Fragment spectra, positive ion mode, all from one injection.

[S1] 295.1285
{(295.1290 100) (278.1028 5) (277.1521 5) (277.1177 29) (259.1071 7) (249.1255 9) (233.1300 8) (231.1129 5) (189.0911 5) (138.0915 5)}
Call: Unassigned. It comes off at 121 s.

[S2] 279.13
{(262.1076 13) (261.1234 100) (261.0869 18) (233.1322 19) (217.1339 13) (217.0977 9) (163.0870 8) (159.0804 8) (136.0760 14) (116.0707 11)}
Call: Small ions: 136.0760 C8H10NO+, 116.0707 C5H10NO2+. It comes off at 121 s.

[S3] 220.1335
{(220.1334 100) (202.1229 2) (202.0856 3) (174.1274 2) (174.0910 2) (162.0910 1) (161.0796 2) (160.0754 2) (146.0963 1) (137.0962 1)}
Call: Small ions: 174.1274 C12H16N+, 146.0963 C10H12N+. It comes off at 121 s.

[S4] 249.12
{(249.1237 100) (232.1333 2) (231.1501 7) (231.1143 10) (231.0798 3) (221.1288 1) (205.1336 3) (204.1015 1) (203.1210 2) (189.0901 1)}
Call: No annotation. It comes off at 124 s.

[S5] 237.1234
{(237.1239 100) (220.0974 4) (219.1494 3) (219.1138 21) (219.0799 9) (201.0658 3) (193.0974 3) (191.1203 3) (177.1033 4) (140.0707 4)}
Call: Unknown. It comes off at 124 s.

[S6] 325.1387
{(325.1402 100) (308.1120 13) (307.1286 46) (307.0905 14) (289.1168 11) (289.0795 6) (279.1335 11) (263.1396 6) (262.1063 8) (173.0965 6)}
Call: No annotation. It comes off at 125 s.

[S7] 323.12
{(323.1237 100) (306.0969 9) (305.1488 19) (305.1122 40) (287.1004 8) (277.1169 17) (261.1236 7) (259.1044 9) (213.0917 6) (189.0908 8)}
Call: No annotation. It comes off at 126 s.

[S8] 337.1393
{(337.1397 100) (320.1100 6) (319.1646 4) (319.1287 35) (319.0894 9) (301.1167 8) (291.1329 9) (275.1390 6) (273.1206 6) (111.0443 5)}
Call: Small ions: 111.0443 C6H7O2+. It comes off at 126 s.

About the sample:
Source given for the study: environmental samples
Acquired on: Q Exactive
Study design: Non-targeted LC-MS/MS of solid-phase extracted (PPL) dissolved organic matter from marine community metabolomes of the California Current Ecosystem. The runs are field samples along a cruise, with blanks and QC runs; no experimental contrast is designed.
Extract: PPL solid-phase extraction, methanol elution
Material: seawater dissolved organic matter
Method: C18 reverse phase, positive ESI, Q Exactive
Latitude and longitude as deposited: 34.85 N, 121.49 W
Data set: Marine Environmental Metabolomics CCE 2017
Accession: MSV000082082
